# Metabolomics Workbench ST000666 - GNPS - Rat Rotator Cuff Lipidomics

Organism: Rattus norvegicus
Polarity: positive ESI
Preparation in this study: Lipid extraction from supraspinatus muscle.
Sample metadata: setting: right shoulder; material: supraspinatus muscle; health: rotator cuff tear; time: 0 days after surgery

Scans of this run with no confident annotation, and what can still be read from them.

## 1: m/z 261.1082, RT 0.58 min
MAJOR (above 50% of base peak) at m/z 163.0750 [C10H11O2+ (loss of C3H7NaO2)] 261.1106 [C13H18NaO4+ (precursor)].
MODERATE (15-50%) at m/z 232.9923 239.1280.
MINOR (below 15%) at m/z 98.9773 239.1078 197.0911 159.0374 159.0036 153.0920 239.1773 239.2019 233.0153 233.0865.
Ion C13H18NaO4+, likely [M+Na]+ of C13H18O4; structure open. Likely class: Benzene and substituted derivatives. Another ion of the same compound would help confirm this.

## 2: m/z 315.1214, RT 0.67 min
MAJOR (above 50% of base peak) at m/z 149.0590 [C9H9O2+ (loss of C9H10O3)].
MODERATE (15-50%) at m/z 279.0927.
MINOR (below 15%) at m/z 149.0238 [C8H5O3+ (loss of C10H14O2)] 201.0461 278.9521 254.9710 219.0568 105.0332 [C7H5O+] 232.9937 187.1118 [C13H15O+ (loss of C5H4O4)] 161.0669 236.9392 177.0064 279.2322.
Tentatively Diethylene glycol dibenzoate, O=C(OCCOCCOC(=O)c1ccccc1)c1ccccc1 or a related isomer (C18H18O5, [M+H]+).
Chance of each structure for C18H18O5 [M+H]+: Diethylene glycol dibenzoate, O=C(OCCOCCOC(=O)c1ccccc1)c1ccccc1, p=0.47; none of these, p=0.53

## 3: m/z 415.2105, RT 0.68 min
MAJOR (above 50% of base peak) at m/z 119.0859 [C9H11+] 415.2123 [C24H31O6+ (precursor)] 386.2901.
MODERATE (15-50%) at m/z 353.0781.
MINOR (below 15%) at m/z 135.0804 [C9H11O+] 295.1172 91.0555 354.9465 281.1380 386.2317 133.0649 354.8579 397.1984 351.9869.
Best ion formula, uncertain: C24H31O6+.
Chance of each structure: CCc1ccc(C2OC3COC(c4ccc(CC)cc4)OC3C(C(O)CO)O2)cc1 as [M+H]+, p=0.21; Schizandrin, COc1cc2c(c(OC)c1OC)-c1c(cc(OC)c(OC)c1OC)CC(C)(O)C(C)C2 as [M+H-H2O]+, p=0.12; Dimethyldibenzylidene sorbitol, Cc1ccc(C2OC3COC(c4ccc(C)c(C)c4)OC3C(C(O)CO)O2)cc1C as [M+H]+, p=0.11; Cc1cc(C)cc(C2OC3COC(c4cc(C)cc(C)c4)OC3C(C(O)CO)O2)c1 as [M+H]+, p=0.05; CCc1cccc(C2OC3COC(c4cccc(CC)c4)OC3C(C(O)CO)O2)c1 as [M+H]+, p=0.05; none of these, p=0.46

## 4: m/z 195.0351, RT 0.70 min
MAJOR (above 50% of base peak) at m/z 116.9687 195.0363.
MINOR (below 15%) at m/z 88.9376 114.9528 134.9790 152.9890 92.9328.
Reads as inorganic or metal-containing ion.

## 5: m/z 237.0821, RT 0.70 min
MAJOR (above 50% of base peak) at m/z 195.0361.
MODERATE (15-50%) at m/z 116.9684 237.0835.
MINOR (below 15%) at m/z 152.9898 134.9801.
Likely calcium adduct ion: CaC8H21O3S+.

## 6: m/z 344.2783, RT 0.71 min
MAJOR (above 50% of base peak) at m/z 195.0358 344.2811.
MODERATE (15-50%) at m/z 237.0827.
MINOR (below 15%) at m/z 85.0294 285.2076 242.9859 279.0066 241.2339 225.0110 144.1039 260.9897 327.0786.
Best ion formula, uncertain: C19H38NO4+. Some main peaks are unassigned, so the spectrum may be mixed.

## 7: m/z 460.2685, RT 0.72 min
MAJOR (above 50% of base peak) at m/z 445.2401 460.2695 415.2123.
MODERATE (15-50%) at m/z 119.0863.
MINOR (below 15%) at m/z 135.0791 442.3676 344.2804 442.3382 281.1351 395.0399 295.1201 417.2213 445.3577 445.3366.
Losses from the precursor: C2H7N to 415.2123. By mass alone: 119.0863 C9H11+.

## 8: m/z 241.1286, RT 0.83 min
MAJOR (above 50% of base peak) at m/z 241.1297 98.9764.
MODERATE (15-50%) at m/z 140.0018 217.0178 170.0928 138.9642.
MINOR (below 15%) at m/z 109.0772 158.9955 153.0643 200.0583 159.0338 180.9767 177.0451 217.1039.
Best ion formula, uncertain: C10H17N4O3+. Some main peaks are unassigned, so the spectrum may be mixed.

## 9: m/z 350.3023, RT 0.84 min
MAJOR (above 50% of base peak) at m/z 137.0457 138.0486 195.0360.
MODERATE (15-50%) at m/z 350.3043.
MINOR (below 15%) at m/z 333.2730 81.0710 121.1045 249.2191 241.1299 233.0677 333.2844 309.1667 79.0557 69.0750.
Ion formula C22H40NO2+; adduct and structure open. A better scan would help confirm this.

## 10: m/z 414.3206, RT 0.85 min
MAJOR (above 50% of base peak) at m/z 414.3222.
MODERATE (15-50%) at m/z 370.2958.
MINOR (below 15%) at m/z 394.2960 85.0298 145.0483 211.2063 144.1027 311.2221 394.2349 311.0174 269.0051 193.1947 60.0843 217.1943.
Tentative formulas, best first: C23H44NO5+ (score 0.77, explains 65%). The first would be C23H43NO5 as [M+H]+. Assuming C23H44NO5+: main product ions: 370.2958 C21H40NO4+, 311.2221 C18H31O4+, 211.2063 C14H27O+, 144.1027 C7H14NO2+.

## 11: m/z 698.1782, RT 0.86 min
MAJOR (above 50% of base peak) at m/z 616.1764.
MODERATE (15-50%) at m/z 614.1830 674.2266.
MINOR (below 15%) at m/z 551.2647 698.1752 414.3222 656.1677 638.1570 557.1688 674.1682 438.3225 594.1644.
Losses from the precursor: C2H2O to 656.1677, C2H4O2 to 638.1570.

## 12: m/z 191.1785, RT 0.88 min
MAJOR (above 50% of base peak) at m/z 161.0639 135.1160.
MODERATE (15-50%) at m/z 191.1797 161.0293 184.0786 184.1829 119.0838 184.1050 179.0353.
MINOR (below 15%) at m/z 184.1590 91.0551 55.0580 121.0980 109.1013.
Ion formula C14H23+; adduct and structure open. A better scan would help confirm this. Some main peaks are unassigned, so the spectrum may be mixed.

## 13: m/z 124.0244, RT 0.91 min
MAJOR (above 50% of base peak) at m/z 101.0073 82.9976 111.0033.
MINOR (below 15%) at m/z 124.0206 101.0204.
Likely magnesium adduct ion: MgC4H6NO2+.

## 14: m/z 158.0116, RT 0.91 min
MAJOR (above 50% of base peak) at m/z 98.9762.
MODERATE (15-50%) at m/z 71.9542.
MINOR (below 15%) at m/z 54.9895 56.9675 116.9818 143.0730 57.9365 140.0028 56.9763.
Reads as inorganic or metal-containing ion.

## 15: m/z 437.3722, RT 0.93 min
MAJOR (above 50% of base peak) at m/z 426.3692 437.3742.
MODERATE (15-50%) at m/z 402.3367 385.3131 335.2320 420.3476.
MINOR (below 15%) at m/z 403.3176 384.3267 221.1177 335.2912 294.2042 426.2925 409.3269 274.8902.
Best ion formula, uncertain: C26H49N2O3+. A better scan would help confirm this.

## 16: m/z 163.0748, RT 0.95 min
MAJOR (above 50% of base peak) at m/z 105.0338 [C7H5O+ (loss of C3H6O)] 163.0750 [C10H11O2+ (precursor)] 53.0416.
MODERATE (15-50%) at m/z 51.0262 77.0390 [C6H5+ (loss of C4H6O2)].
MINOR (below 15%) at m/z 91.0576 147.0767 81.0350 55.0185 [C3H3O+ (loss of C7H8O)] 50.0219.
Best ion formula, uncertain: C10H11O2+. Possibly formed in the source.

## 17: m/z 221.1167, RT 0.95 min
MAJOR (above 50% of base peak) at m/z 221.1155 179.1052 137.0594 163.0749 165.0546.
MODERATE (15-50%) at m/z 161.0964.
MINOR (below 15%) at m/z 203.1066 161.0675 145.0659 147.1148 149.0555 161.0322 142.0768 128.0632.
Losses from the precursor: H2O to 203.1066, C4H8 to 165.0546, C2H4O2 to 161.0964.

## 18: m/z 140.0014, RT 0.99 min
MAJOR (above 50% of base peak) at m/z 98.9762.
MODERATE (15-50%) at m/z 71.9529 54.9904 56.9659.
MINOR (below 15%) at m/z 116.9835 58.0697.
Reads as inorganic or metal-containing ion.

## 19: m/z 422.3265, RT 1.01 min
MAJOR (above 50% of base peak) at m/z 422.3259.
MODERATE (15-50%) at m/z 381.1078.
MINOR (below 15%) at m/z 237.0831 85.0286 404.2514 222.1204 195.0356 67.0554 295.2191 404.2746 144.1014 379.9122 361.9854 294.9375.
Best ion formula, uncertain: C25H44NO4+. A better scan would help confirm this.

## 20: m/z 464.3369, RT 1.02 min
MAJOR (above 50% of base peak) at m/z 446.3261 [C27H44NO4+ (loss of H2O)] 464.3382 [C27H46NO5+ (precursor)].
MODERATE (15-50%) at m/z 422.3281 [C25H44NO4+ (loss of C2H2O)].
MINOR (below 15%) at m/z 381.1091.
Tentatively CC1CCC2N(C1)CC1C(C(O)CC3(O)C1CC1C3CC(O)C3CC(O)CCC31C)C2(C)O (C27H45NO5, [M+H]+). Likely class: Steroids and steroid derivatives.
Chance of each structure for C27H45NO5 [M+H]+: CC1CCC2N(C1)CC1C(C(O)CC3(O)C1CC1C3CC(O)C3CC(O)CCC31C)C2(C)O, p=0.59; none of these, p=0.41

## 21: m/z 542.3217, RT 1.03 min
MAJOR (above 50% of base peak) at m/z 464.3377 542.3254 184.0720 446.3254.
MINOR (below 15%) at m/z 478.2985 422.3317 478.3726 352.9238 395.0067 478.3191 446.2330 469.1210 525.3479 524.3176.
Best ion formula, uncertain: C28H49NO7P+.

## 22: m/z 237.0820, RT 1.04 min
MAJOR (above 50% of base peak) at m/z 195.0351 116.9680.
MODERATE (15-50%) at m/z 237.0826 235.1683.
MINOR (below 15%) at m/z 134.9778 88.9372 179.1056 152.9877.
Likely calcium adduct ion: CaC8H21O3S+.

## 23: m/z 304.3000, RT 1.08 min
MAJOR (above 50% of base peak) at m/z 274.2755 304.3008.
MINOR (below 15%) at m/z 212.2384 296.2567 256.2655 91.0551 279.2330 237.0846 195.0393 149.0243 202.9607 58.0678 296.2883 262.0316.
Best ion formula, uncertain: C21H38N+. A better scan would help confirm this. Some main peaks are unassigned, so the spectrum may be mixed.

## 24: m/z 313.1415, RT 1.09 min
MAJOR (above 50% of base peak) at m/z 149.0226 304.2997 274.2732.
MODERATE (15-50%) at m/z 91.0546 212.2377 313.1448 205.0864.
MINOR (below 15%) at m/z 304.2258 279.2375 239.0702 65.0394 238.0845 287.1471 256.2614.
[M+H]+ of C19H20O4; probably Benzyl butyl phthalate, CCCCOC(=O)c1ccccc1C(=O)OCc1ccccc1 or a near isomer. Some main peaks are unassigned, so the spectrum may be mixed.

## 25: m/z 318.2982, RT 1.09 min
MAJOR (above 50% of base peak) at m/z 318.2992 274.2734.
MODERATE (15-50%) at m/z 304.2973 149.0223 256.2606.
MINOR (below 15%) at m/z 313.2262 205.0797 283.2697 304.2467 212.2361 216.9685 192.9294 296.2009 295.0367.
Best ion formula, uncertain: C18H40NO3+. A better scan would help confirm this.

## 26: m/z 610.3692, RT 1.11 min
MAJOR (above 50% of base peak) at m/z 610.3723 [C29H57NO10P+ (precursor)] 184.0728 [C5H15NO4P+].
MODERATE (15-50%) at m/z 518.3238 [C26H49NO7P+ (loss of C3H8O3)].
MINOR (below 15%) at m/z 596.3568 [C28H55NO10P+ (loss of CH2)] 490.3554 468.3083 [C22H47NO7P+ (loss of C7H10O3)] 500.3080 596.4009 500.3264 608.4487 490.3150 596.3317 596.2994 426.3607.
Likely the lipid PC 21:1;O2 (C29H56NO10P, [M+H]+). A better scan would help confirm this.

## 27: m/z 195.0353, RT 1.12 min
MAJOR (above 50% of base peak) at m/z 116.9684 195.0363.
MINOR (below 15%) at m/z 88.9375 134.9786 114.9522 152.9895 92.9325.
Reads as inorganic or metal-containing ion.

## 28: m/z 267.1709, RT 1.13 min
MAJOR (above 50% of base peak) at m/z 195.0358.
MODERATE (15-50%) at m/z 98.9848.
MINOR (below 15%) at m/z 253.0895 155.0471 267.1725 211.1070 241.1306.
Ion C12H28O4P+, likely [M+H]+ of C12H27O4P; structure open. Some main peaks are unassigned, so the spectrum may be mixed.

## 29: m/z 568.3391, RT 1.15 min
MAJOR (above 50% of base peak) at m/z 568.3383 [C30H51NO7P+ (precursor)] 184.0730 [C5H15NO4P+].
MODERATE (15-50%) at m/z 398.3259 [C23H44NO4+ (loss of C7H7O3P)].
MINOR (below 15%) at m/z 466.3525 550.3290 [C30H49NO6P+ (loss of H2O)] 372.3105 420.3565.
Likely the lipid LPC 22:6 (C30H50NO7P, [M+H]+).
